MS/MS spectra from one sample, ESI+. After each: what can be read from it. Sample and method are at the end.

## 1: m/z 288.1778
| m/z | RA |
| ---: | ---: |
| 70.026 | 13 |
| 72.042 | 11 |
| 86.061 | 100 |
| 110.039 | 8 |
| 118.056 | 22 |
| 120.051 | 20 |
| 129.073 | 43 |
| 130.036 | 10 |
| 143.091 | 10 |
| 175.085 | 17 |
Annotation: Likely magnesium adduct ion: MgC11H26N3O4+. (p = 0.55). Observed at 137 s.

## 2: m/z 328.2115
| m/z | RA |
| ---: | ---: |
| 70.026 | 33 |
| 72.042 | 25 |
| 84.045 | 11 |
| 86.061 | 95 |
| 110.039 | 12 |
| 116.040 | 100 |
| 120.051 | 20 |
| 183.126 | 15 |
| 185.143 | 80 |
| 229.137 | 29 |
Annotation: Small ions: 86.061 C4H8NO+, 84.045 C4H6NO+. No formula scored well. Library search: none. Observed at 127 s.

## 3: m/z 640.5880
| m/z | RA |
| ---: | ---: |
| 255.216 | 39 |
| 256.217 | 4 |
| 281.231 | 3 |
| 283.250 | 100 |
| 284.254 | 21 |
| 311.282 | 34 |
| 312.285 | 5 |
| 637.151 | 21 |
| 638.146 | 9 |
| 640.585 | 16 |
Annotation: Best ion formula, uncertain: C39H78NO5+. (p = 0.69). Observed at 393 s.

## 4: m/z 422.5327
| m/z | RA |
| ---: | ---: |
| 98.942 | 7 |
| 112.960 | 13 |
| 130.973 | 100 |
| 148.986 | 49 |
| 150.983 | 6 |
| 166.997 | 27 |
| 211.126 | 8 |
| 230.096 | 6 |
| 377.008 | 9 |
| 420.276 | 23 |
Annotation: Likely inorganic or metal-containing ion. (p = 0.80). Observed at 294 s.

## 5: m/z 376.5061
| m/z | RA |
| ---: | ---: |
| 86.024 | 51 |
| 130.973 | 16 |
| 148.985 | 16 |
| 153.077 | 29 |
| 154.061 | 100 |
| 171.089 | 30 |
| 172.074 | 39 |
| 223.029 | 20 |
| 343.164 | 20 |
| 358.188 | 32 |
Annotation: Small ions: 154.061 C6H8N3O2+, 153.077 C6H9N4O+. No formula scored well. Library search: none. Observed at 282 s.

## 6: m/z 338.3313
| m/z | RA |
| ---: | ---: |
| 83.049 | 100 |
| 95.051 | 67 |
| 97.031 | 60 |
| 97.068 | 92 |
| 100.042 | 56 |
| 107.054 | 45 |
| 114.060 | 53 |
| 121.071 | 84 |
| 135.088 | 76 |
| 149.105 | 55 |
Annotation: Small ions: 83.049 C5H7O+. No formula scored well. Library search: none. Observed at 407 s.

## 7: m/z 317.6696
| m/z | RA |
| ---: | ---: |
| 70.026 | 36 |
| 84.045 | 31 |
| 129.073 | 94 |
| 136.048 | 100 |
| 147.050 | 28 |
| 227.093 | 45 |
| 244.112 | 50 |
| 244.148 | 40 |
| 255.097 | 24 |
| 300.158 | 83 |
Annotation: Small ions: 84.045 C4H6NO+. No formula scored well. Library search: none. Observed at 119 s.

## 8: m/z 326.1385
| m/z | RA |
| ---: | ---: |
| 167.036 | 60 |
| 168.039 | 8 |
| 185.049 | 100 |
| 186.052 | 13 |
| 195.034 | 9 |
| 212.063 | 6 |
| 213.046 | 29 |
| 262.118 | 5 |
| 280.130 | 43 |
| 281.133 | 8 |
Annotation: Ion C19H20NO4+, likely [M+H]+ of C19H19NO4; structure open. Observed at 276 s.

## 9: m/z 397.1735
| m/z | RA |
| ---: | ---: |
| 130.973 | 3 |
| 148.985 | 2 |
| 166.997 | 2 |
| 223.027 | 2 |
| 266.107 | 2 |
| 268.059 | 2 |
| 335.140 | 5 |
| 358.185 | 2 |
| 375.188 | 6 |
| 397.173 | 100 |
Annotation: Best ion formula, uncertain: C20H26N2NaO5+. This scan alone may not settle the call. Observed at 275 s.

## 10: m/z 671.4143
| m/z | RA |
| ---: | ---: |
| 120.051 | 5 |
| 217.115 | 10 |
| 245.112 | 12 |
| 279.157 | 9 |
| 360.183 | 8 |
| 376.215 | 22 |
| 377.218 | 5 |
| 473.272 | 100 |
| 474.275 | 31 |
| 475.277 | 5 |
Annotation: Best ion formula, uncertain: C35H55N6O7+. The call may need more than this one scan. (p = 0.55). Observed at 202 s.
Assigned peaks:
473.272 = C20H37N6O7+
376.215 = C24H28N2O2+•
279.157 = C12H19N6O2+
245.112 = C8H15N5O4+•

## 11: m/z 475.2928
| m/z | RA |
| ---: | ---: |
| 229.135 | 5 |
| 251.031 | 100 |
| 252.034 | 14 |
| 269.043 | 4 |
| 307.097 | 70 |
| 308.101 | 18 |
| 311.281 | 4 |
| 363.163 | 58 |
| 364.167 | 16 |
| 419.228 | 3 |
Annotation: Best ion formula, uncertain: C26H35N8O+. Another ion of the same compound would help confirm this. Some main peaks are unassigned, so the spectrum may be mixed. Observed at 342 s.

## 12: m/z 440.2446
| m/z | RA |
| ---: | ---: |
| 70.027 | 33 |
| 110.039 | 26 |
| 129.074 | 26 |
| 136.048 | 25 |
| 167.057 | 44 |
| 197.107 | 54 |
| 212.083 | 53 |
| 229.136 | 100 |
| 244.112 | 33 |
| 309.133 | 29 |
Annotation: No formula scored well. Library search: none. Observed at 119 s.

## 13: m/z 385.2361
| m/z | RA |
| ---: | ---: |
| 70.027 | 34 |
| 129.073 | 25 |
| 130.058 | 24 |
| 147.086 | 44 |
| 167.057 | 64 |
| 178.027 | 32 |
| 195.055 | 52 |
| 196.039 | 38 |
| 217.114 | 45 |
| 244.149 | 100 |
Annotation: No formula scored well. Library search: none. Observed at 140 s.

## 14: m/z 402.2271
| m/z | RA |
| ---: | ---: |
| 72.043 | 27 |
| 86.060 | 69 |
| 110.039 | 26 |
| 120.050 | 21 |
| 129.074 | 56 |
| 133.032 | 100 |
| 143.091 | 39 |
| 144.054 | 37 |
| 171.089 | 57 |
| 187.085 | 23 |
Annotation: Small ions: 86.060 C4H8NO+. No formula scored well. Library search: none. Observed at 79 s.

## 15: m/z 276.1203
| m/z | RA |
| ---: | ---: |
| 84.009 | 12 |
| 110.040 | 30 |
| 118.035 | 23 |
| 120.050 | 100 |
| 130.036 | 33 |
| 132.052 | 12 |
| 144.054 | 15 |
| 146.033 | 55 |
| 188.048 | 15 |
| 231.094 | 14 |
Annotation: Small ions: 84.009 C3H2NO2+. No formula scored well. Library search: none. Observed at 108 s.

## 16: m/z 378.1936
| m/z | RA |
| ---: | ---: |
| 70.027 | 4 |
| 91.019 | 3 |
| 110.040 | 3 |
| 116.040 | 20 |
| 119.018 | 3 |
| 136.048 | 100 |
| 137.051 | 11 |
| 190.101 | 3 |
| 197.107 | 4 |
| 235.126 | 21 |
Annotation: Likely magnesium adduct ion: MgC11H31N4O7Na+. (p = 0.76). Observed at 98 s.

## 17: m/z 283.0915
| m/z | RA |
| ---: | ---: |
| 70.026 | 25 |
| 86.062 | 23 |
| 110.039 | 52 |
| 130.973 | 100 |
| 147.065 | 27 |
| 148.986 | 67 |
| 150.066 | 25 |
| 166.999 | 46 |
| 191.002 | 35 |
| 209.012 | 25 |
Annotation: Small ions: 147.065 C6H11O4+. No formula scored well. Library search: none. Observed at 95 s.

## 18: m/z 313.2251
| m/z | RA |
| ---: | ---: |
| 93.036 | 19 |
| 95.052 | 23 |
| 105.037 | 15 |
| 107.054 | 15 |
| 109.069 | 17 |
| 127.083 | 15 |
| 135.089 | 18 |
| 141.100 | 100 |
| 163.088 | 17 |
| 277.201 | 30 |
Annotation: No formula scored well. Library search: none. Observed at 246 s.

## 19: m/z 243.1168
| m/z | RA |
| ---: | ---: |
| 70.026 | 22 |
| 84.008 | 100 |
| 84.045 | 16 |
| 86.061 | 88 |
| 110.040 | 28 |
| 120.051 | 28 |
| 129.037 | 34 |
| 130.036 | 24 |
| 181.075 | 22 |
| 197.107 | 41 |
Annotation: Small ions: 84.045 C4H6NO+, 84.008 C3H2NO2+. No formula scored well. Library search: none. Observed at 120 s.

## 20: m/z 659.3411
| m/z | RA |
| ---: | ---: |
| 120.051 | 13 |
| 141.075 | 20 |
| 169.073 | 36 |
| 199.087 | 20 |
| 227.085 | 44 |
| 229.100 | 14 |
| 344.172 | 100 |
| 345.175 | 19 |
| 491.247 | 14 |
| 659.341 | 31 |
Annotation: Best ion formula, uncertain: C32H47N6O9+. The call may need more than this one scan. (p = 0.72). Observed at 179 s.
Assigned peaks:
659.341 = precursor
491.247 = C19H35N6O9+
344.172 = C17H22N5O3+
229.100 = C18H13+
227.085 = C18H11+
199.087 = C12H11N2O+
169.073 = C8H11NO3+•
Chance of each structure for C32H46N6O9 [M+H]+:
0.15 CC(N)C(=O)N1CCCC1C(=O)NC(Cc1ccccc1)C(=O)N1CCCC1C(=O)NC(CCC(=O)O)C(=O)NC(C(=O)O)C(C)C (in silico)
0.85 other

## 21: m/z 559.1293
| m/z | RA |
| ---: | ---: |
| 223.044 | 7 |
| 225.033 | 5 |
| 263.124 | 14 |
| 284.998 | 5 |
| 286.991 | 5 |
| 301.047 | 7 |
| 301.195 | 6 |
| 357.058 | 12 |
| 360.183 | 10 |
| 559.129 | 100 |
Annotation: Best ion formula, uncertain: C26H25ClN6NaO3S+. This scan alone may not settle the call. (p = 0.69). Observed at 372 s.
Assigned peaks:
559.129 = precursor
360.183 = C21H22N5O+
Chance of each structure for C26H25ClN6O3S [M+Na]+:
0.08 N#CCCN(C1CCCC1)S(=O)(=O)c1ccc(Nc2ncc3c(n2)-c2ccc(Cl)cc2NC(=O)C3)cc1
0.03 [C-]#[N+]CCN(C1CCCC1)S(=O)(=O)c1ccc(Nc2ncc3c(n2)-c2ccc(Cl)cc2NC(=O)C3)cc1
0.89 other

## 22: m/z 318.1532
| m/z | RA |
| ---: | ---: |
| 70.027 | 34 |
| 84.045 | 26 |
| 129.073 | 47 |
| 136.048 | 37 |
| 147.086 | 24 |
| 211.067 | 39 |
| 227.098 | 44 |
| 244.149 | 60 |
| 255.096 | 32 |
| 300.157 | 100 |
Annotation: Small ions: 84.045 C4H6NO+. No formula scored well. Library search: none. Observed at 103 s.

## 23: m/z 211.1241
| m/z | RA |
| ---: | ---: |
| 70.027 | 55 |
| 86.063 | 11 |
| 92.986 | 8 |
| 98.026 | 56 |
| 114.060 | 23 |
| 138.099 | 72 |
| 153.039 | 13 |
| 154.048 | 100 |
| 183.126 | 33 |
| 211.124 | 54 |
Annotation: No formula scored well. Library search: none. Observed at 294 s.

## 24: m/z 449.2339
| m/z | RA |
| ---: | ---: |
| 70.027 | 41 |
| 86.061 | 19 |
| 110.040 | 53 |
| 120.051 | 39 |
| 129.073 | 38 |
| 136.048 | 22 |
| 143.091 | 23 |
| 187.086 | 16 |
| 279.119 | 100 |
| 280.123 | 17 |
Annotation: Small ions: 86.061 C4H8NO+. No formula scored well. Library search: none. Observed at 148 s.

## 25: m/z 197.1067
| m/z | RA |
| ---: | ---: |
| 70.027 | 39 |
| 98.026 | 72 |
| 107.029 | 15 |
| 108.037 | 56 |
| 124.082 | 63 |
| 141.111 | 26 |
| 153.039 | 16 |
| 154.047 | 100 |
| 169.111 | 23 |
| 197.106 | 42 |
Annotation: Mass differences fit CO to 169.111. No formula scored well. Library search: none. Observed at 243 s.

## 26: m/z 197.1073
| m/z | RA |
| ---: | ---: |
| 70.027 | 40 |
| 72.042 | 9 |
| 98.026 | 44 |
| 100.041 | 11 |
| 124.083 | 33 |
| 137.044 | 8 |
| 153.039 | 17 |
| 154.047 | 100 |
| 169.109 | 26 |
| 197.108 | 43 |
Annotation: No formula scored well. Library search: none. Observed at 328 s.

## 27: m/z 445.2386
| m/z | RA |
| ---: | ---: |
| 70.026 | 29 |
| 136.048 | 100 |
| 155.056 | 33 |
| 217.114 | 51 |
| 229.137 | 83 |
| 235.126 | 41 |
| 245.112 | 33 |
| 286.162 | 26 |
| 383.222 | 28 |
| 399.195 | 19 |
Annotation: Likely magnesium adduct ion: MgC17H38N2O8Na+. (p = 0.53). Observed at 206 s.

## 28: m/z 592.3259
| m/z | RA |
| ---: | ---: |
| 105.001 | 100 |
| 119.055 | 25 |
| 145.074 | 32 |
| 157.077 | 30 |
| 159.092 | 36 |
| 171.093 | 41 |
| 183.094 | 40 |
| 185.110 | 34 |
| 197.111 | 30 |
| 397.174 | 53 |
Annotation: Small ions: 159.092 C10H11N2+. No formula scored well. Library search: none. Observed at 277 s.

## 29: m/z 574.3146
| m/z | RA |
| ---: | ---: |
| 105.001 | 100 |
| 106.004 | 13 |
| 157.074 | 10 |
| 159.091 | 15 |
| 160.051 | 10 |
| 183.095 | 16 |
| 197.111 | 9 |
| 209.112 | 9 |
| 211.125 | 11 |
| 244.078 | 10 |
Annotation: Small ions: 159.091 C10H11N2+. No formula scored well. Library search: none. Observed at 272 s.

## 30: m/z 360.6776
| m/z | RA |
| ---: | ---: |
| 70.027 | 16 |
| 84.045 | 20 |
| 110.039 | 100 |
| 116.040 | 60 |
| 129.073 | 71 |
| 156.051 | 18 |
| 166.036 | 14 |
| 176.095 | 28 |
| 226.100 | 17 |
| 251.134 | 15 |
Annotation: Small ions: 84.045 C4H6NO+. No formula scored well. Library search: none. Observed at 79 s.

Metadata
Study organism: Skin microbe isolates
Acquired on: impact HD
Run details: setting: human skin isolate; material: culture extract of skin isolate; medium: TSB; extract: SPE HLB, 100% MeOH elution
Project: Human Skin Microbiome Isolates
Repository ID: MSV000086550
